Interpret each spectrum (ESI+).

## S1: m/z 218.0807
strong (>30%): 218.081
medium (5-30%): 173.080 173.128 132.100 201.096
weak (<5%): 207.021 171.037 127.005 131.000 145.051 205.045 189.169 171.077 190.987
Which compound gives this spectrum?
Composition C12H12NO3+; not identified further. A better scan would help confirm this. Retention 40 s.

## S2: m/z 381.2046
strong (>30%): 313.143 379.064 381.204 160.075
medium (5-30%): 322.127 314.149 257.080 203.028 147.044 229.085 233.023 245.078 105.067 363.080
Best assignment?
Ion formula probably C24H29O4+. Retention 40 s.

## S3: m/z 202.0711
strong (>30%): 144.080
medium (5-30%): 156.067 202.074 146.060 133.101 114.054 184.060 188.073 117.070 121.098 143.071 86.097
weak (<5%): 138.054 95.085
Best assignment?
Ion formula probably C8H12NO5+. A better scan would help confirm this. Much of the strong signal is not assigned to this ion. Retention 40 s.

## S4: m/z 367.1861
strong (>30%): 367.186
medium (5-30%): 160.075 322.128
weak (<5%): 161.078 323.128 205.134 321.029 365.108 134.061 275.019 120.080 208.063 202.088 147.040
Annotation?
[M+H]+ of C18H26N2O6; a weak lead is CN(C)CCc1c[nH]c2ccc(OC3OC(CO)C(O)C(O)C3O)cc12 or something close to it. (p = 0.54). Retention 40 s.
Peak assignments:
- m/z 160.075 C10H10NO+
- m/z 367.186 C18H27N2O6+ precursor
Structure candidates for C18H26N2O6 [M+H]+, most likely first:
- CN(C)CCc1c[nH]c2ccc(OC3OC(CO)C(O)C(O)C3O)cc12: 54%
- CN(C)CCc1c[nH]c2cc(OC3OC(CO)C(O)C(O)C3O)ccc12: 18%
- none of these: 28%

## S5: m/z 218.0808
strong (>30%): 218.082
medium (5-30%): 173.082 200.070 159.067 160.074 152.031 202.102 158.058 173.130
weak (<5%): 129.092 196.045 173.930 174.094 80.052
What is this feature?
Candidate ion formulas, none certain: C12H12NO3+, score 0.95. Top candidate: [M+H]+ of C12H11NO3. Assuming C12H12NO3+: assigned ions: 200.070 C12H10NO2+, 160.074 C10H10NO+. Precursor loses H2O to 200.070. Retention 41 s.

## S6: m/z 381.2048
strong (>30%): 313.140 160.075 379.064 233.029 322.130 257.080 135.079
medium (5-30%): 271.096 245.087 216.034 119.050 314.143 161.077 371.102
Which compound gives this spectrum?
Ion formula probably C24H29O4+. A better scan would help confirm this. Much of the strong signal is not assigned to this ion. Retention 41 s.

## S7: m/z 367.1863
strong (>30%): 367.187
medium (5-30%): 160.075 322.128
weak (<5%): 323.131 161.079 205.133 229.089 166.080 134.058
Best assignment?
Candidate ion formulas, none certain: C19H31N2OS2+, score 0.30. Precursor loses C2H7N to 322.128. Retention 41 s.

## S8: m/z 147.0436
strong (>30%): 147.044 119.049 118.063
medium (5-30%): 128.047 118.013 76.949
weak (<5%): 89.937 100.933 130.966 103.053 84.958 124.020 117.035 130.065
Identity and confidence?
Composition C9H7O2+; not identified further. A better scan would help confirm this. Retention 42 s.

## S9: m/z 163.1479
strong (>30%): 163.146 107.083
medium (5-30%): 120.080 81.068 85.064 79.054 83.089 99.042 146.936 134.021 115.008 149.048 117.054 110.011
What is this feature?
By mass alone: 79.054 C6H7+. Retention 42 s.

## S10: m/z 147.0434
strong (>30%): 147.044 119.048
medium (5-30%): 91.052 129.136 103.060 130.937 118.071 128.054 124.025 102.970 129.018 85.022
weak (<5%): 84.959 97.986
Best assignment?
Ion formula probably C9H7O2+. Retention 43 s.

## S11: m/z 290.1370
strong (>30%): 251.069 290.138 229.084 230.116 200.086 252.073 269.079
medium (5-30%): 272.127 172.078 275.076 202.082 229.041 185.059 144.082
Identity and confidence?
Ion formula probably C16H20NO4+. A better scan would help confirm this. Retention 43 s.

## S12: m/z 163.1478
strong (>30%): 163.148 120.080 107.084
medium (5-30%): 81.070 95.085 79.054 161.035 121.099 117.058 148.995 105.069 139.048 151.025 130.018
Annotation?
Precursor loses C4H8 to 107.084, C5H8 to 95.085. By mass alone: 95.085 C7H11+, 81.070 C6H9+, 79.054 C6H7+. Retention 43 s.

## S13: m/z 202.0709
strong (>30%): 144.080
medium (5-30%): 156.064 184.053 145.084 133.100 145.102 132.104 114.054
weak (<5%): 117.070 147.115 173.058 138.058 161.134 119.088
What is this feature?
Ion formula probably C8H12NO5+. A better scan would help confirm this. Much of the strong signal is not assigned to this ion. Retention 43 s.

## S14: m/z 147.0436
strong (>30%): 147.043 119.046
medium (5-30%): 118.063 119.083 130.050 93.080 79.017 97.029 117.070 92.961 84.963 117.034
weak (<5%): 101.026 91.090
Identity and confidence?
Ion formula probably C9H7O2+. Retention 44 s.

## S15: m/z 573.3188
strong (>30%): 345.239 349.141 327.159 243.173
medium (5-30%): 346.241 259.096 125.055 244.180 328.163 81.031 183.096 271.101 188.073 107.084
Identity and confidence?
Ion formula probably C34H46NaO6+. (p = 0.57). Retention 44 s.
Peak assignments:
- m/z 81.031 C3H6NaO+
- m/z 243.173 C17H23O+
- m/z 259.096 C15H15O4+
- m/z 345.239 C20H34NaO3+
- m/z 349.141 C22H21O4+

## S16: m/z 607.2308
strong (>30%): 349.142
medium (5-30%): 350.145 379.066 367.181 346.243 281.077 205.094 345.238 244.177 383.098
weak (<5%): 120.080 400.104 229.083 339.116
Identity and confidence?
Ion formula probably C35H36NaO8+. A better scan would help confirm this. (p = 0.71). Retention 44 s.
Peak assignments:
- m/z 229.083 C12H14NaO3+
- m/z 281.077 C15H14NaO4+
- m/z 349.142 C22H21O4+

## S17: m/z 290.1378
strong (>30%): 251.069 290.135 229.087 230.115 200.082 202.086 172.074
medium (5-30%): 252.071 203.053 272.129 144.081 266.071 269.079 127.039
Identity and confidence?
Ion formula probably C16H20NO4+. Retention 45 s.

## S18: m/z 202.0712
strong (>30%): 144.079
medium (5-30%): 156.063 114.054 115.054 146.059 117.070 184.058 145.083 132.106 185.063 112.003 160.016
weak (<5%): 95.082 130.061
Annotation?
Ion formula probably C8H12NO5+. A better scan would help confirm this. Retention 45 s.

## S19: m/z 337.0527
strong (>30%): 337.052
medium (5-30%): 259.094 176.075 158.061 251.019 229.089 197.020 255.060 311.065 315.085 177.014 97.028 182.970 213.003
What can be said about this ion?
Ion formula probably C13H14NaO9+. Another ion of the same compound would help confirm this. Retention 45 s.

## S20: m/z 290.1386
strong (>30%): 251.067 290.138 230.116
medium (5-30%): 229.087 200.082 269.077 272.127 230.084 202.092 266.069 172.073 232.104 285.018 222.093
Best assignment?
Ion formula probably C16H20NO4+. A better scan would help confirm this. Retention 46 s.

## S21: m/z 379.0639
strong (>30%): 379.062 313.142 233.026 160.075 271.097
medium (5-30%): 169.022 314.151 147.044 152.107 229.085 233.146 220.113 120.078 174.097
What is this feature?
Ion formula probably C15H16NaO10+. A better scan would help confirm this. Retention 46 s.

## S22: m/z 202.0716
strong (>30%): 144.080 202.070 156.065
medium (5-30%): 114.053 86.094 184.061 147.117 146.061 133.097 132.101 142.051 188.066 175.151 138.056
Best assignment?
Precursor loses H2O to 184.061. By mass alone: 156.065 C7H10NO3+, 144.080 C10H10N+. Retention 46 s.

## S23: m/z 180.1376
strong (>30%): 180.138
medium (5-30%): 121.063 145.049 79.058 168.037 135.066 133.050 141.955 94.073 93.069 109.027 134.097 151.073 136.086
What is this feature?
Ion formula probably C11H18NO+. A better scan would help confirm this. Retention 47 s.

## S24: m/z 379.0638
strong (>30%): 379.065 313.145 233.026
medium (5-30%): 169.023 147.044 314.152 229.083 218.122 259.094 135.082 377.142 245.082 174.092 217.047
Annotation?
No annotation. Retention 48 s.

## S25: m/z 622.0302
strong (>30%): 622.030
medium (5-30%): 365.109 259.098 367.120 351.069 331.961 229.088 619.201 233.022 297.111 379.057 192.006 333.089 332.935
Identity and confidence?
Unassigned. Retention 49 s.

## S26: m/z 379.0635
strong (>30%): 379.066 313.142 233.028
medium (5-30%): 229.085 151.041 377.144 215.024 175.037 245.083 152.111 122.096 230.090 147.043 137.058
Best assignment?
By mass alone: 122.096 C8H12N+. Retention 49 s.

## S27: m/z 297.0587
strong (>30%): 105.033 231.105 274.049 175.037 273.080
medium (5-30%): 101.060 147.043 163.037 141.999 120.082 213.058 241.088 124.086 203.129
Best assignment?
Not annotated. Retention 50 s.

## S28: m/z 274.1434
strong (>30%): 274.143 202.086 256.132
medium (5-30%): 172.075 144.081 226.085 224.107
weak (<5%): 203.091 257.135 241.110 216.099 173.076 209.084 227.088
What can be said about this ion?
Composition C16H20NO3+; not identified further. A better scan would help confirm this. (p = 0.96). Retention 50 s.
Peak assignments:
- m/z 144.081 C10H10N+
- m/z 172.075 C11H10NO+
- m/z 226.085 C14H12NO2+ (loss of C2H8O)
- m/z 256.132 C16H18NO2+ (loss of H2O)
- m/z 274.143 C16H20NO3+ precursor
Structure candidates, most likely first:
- Edulinine, COc1c(CC(O)C(C)(C)O)c(=O)n(C)c2ccccc12 as [M+H-H2O]+: 27%
- Orijanone, COc1c(CC(=O)C(C)C)c(=O)n(C)c2ccccc12 as [M+H]+: 8%
- C=C(C)C(O)Cc1c(OC)c2ccccc2n(C)c1=O as [M+H]+: 5%
- none of these: 60%

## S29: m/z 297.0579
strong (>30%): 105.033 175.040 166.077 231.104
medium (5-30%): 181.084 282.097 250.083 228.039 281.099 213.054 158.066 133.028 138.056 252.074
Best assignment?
Unknown. Retention 51 s.

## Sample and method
Sample origin: Citrus sinensis
MS platform: maXis 4G
Preparation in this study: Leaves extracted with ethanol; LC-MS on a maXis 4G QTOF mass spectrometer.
Extract: ethanol
Material: leaf
Method: maXis 4G LC-MS
Dataset: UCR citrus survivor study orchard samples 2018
